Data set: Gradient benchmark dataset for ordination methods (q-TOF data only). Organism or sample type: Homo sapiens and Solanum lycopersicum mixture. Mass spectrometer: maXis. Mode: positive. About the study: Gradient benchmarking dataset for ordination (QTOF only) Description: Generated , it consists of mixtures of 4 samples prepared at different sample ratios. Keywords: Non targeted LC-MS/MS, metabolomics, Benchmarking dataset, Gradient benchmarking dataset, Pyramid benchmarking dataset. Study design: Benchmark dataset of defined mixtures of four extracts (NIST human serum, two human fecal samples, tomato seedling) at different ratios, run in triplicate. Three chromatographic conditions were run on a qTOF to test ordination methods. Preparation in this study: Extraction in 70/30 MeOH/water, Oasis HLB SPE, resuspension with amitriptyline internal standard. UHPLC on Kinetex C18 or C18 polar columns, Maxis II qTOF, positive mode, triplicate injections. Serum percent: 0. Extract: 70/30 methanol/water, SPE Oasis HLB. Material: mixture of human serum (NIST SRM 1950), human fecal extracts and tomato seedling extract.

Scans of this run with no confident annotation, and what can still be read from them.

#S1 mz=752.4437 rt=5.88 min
116.0200 = 5, 130.0471 = 7, 147.1174 = 6 [C11H15+], 162.0182 = 13, 165.0905 = 49 [C10H13O2+], 179.0480 = 65, 180.0474 = 6 [C9H10NOS+], 181.0410 = 9, 205.1190 = 7 [C8H17N2O4+], 233.0571 = 28, 234.0617 = 7, 235.0608 = 5, 245.0521 = 5, 257.1943 = 5 [C15H29OS+], 277.2113 = 8 [C13H29N2O4+], 285.1140 = 5, 308.0896 = 100, 308.2918 = 7 [C20H38NO+], 309.0932 = 14, 310.0868 = 7, 339.2984 = 10 [C20H39N2O2+], 425.3490 = 5, 427.3539 = 9, 429.3261 = 6, 441.3168 = 6, 593.4264 = 6, 622.0124 = 5, 717.5125 = 6, 735.5266 = 6, 749.3885 = 6
Annotation: Ion C39H66N3O9S+, likely [M+H]+ of C39H65N3O9S; structure open.

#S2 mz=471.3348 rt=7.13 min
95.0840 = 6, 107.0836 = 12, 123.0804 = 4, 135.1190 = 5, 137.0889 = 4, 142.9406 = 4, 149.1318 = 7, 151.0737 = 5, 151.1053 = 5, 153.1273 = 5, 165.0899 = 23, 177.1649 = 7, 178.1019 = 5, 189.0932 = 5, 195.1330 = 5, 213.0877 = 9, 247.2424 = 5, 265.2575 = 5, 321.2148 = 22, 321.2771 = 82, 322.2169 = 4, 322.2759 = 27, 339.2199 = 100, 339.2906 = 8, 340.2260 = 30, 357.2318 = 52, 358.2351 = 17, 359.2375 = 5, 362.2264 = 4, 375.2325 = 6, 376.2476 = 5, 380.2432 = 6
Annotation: Best ion formula, uncertain: C29H44NO4+. The selected precursor is its M+1 isotope peak.

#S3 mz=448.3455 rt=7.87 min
151.0744 = 13 [C9H11O2+], 152.0824 = 11, 164.0826 = 24, 165.0858 = 5, 189.0906 = 13 [C12H13O2+], 191.1060 = 100 [C12H15O2+], 192.1095 = 15, 203.1067 = 5 [C13H15O2+], 430.3419 = 4
Annotation: Best ion formula, uncertain: C27H46NO4+. Another ion of the same compound would help confirm this.
